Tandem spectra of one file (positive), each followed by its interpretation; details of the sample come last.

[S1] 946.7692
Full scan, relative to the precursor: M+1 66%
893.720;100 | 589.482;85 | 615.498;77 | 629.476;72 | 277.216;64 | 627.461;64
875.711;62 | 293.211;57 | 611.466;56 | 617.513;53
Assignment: Best ion formula, uncertain: C57H104NO9+. A better scan would help confirm this. Estimated probability 0.70. tR 7.4 min. Collision energy 35.

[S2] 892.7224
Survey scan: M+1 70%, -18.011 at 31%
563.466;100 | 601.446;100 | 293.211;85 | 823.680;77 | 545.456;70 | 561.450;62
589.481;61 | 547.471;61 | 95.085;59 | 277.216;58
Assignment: By mass alone: 95.085 C7H11+. No formula scored well. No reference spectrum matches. tR 7.4 min. Collision energy 35.

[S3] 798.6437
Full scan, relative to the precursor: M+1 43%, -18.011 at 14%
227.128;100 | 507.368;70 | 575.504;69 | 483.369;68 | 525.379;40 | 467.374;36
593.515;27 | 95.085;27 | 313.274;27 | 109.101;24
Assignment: Assigned ions: 593.515 C37H69O5+, 575.504 C37H67O4+, 525.379 C30H53O7+, 483.369 C28H51O6+, 467.374 C28H51O5+, 227.128 C12H19O4+. Best ion formula, uncertain: C46H88NO9+. Estimated probability 0.69. tR 7.4 min. Collision energy 35.

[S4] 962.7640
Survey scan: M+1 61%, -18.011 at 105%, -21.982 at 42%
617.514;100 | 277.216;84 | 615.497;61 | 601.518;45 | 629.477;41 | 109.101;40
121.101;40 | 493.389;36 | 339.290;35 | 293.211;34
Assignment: Best ion formula, uncertain: C57H104NO10+. This ion alone may not settle the call. Estimated probability 0.52. tR 7.4 min. Collision energy 35.

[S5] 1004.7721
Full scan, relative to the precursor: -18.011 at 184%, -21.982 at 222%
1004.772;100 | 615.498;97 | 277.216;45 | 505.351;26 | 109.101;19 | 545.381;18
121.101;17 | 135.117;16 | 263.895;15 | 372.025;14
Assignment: By mass alone: 135.117 C10H15+, 121.101 C9H13+, 109.101 C8H13+. No formula scored well. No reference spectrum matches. tR 7.4 min. Collision energy 35.

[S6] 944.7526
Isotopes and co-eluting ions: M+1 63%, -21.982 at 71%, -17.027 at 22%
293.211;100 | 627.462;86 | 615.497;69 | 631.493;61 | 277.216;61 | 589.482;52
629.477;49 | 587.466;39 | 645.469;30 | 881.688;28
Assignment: Ion C57H102NO9+, likely [M+NH4]+ of C57H98O9; structure open. Estimated probability 0.88. tR 7.5 min. Collision energy 35.

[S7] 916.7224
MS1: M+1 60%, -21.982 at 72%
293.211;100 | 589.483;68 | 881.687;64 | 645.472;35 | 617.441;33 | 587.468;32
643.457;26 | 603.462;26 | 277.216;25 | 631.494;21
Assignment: Fragments: 881.687 C55H93O8+, 645.472 C39H65O7+, 617.441 C37H61O7+, 589.483 C37H65O5+, 587.468 C37H63O5+, 293.211 C18H29O3+. Best ion formula, uncertain: C55H98NO9+. tR 7.5 min. Collision energy 35.

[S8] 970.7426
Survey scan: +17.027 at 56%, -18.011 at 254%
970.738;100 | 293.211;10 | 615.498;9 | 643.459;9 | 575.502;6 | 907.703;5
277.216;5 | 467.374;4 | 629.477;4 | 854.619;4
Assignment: No formula scored well. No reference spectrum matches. tR 7.5 min. Collision energy 35.

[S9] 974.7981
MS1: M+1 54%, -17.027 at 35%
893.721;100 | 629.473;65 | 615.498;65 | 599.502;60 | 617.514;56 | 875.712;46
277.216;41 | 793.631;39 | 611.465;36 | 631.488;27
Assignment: No formula scored well. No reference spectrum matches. tR 7.5 min. Collision energy 35.

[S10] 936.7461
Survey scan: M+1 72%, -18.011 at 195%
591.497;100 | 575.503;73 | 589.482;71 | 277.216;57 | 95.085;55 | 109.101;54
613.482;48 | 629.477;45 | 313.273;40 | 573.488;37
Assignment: By mass alone: 109.101 C8H13+, 95.085 C7H11+. No formula scored well. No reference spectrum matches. tR 7.5 min. Collision energy 35.

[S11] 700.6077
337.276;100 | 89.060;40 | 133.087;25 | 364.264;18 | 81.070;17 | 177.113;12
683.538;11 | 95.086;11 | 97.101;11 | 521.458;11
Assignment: Main product ions: 97.101 C7H13+, 95.086 C7H11+, 81.070 C6H9+. Best ion formula, uncertain: C41H82NO7+. Estimated probability 0.54. The spectrum may be mixed. tR 7.5 min. Collision energy 35.

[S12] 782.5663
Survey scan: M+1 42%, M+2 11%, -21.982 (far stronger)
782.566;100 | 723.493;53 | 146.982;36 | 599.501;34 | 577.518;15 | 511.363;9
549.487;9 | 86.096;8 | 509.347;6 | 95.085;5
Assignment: Losses from the precursor: C3H9N to 723.493. Fragments: 723.493 C39H73NaO8P+, 577.518 C37H69O4+, 549.487 C35H65O4+, 146.982 C2H5NaO4P+, 95.085 C7H11+, 86.096 C5H12N+. Likely the lipid PC 34:1 (C42H82NO8P, [M+Na]+). Estimated probability 0.75. tR 7.5 min. Collision energy 35.

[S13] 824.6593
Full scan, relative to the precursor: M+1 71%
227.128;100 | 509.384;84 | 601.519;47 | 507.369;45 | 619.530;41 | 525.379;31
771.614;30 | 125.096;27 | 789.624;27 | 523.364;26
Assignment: Fragments: 601.519 C39H69O4+, 509.384 C30H53O6+, 227.128 C12H19O4+. Best ion formula, uncertain: C48H90NO9+. tR 7.5 min. Collision energy 35.

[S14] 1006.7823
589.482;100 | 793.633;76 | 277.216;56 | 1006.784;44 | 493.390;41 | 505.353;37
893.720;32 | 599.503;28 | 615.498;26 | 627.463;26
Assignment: No formula scored well. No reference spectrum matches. tR 7.5 min. Collision energy 35.

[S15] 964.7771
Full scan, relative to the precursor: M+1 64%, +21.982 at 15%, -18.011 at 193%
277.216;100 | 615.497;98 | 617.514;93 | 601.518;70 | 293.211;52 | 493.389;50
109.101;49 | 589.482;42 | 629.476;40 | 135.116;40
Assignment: By mass alone: 135.116 C10H15+, 109.101 C8H13+. No formula scored well. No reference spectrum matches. tR 7.5 min. Collision energy 35.

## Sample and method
Sample origin: Homo sapiens
Instrument: Obitrap ID-X Tribrid
Time: 2-10 days (fresh, pre-placement)
Decomposition stage: Fresh
Material: tibial bone
Clinical group: deceased body donor
Method: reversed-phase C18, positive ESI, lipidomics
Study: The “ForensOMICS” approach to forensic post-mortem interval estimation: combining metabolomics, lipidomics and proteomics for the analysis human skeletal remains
